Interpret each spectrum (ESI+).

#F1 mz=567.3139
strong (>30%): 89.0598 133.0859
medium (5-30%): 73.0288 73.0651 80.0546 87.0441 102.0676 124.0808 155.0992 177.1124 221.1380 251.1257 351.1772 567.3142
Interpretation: Fragments with one fitting formula: 133.0859 C6H13O3+, 89.0598 C4H9O2+, 87.0441 C4H7O2+, 73.0651 C4H9O+, 73.0288 C3H5O2+. Commonly read as 133.0859 (polyethylene glycol unit), 89.0598 (polyethylene glycol unit), though other structures fit. No formula scored well. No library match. Observed at 3.5 min.

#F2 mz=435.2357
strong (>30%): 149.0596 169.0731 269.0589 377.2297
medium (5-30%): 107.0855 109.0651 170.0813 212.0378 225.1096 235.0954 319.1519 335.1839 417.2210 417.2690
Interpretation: Fragments with one fitting formula: 170.0813 C8H12NO3+, 109.0651 C7H9O+, 107.0855 C8H11+. No formula scored well. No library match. Observed at 3.6 min.

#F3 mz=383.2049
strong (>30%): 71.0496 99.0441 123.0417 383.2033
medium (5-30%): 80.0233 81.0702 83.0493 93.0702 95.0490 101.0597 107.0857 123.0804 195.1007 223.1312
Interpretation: Fragments with one fitting formula: 123.0804 C8H11O+, 107.0857 C8H11+, 101.0597 C5H9O2+, 99.0441 C5H7O2+, 95.0490 C6H7O+, 93.0702 C7H9+, 83.0493 C5H7O+, 81.0702 C6H9+, 71.0496 C4H7O+. Tentative formulas, best first: C18H32NaO7+ (score 0.13, explains 92%). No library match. Observed at 3.6 min.

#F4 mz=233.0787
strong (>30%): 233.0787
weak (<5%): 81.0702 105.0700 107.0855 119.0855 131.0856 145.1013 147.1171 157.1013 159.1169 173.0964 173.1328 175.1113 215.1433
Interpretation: Best ion formula, uncertain: C11H14NaO4+. Observed at 3.6 min.

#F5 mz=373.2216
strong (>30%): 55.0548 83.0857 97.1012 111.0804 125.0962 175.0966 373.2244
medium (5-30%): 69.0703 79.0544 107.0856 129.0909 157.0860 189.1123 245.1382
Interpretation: Best ion formula, uncertain: C19H33O7+. Estimated probability 0.88. Observed at 3.6 min.
Peak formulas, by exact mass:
- 55.0548 C4H7+
- 69.0703 C5H9+
- 79.0544 C6H7+
- 83.0857 C6H11+
- 97.1012 C7H13+
- 107.0856 C8H11+
- 111.0804 C7H11O+
- 125.0962 C8H13O+
- 129.0909 C7H13O2+
- 157.0860 C8H13O3+
- 175.0966 C8H15O4+
- 189.1123 C9H17O4+
- 245.1382 C12H21O5+
- 373.2244 C19H33O7+ (precursor)

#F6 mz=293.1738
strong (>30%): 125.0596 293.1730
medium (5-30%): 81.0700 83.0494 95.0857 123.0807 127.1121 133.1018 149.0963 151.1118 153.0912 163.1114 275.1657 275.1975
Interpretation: Tentative formulas, best first: C17H25O4+ (score 0.82, explains 89%). Assuming C17H25O4+: peaks explained: 163.1114 C11H15O+, 153.0912 C9H13O2+, 151.1118 C10H15O+, 149.0963 C10H13O+, 133.1018 C10H13+, 127.1121 C8H15O+, 125.0596 C7H9O2+, 123.0807 C8H11O+, 95.0857 C7H11+, 83.0494 C5H7O+, 81.0700 C6H9+. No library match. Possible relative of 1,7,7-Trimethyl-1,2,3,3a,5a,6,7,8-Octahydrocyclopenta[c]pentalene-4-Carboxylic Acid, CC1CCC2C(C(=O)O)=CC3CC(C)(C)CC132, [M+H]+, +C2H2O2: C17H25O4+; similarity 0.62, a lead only. Observed at 3.6 min.

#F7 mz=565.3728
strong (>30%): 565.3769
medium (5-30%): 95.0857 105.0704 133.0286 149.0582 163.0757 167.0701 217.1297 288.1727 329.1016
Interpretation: Fragments with one fitting formula: 105.0704 C8H9+, 95.0857 C7H11+. No formula scored well. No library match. Observed at 3.7 min.

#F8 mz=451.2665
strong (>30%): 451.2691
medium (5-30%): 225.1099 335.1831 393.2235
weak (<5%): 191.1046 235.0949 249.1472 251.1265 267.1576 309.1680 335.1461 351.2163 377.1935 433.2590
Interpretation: Likely formula C23H40O7 ([M+Na]+, ion C23H40NaO7+). A better scan would help confirm this. Estimated probability 0.81. Observed at 3.7 min.
Peak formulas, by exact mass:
- 191.1046 C10H16NaO2+
- 225.1099 C10H18NaO4+
- 235.0949 C11H16NaO4+
- 249.1472 C13H22NaO3+
- 251.1265 C12H20NaO4+
- 267.1576 C13H24NaO4+
- 309.1680 C15H26NaO5+
- 335.1461 C16H24NaO6+
- 335.1831 C17H28NaO5+
- 351.2163 C20H31O5+
- 377.1935 C19H30NaO6+
- 451.2691 C23H40NaO7+ (precursor)

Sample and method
Organism or sample type: Homo sapiens
Instrument: Q Exactive
Method: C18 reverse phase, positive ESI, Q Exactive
Extract: methanol-water (4:1)
Time: day 31
Treatment: bacteriophage therapy with antibiotics
Clinical group: Staphylococcus aureus device infection
Material: saliva swab
Title: Bacteriophage
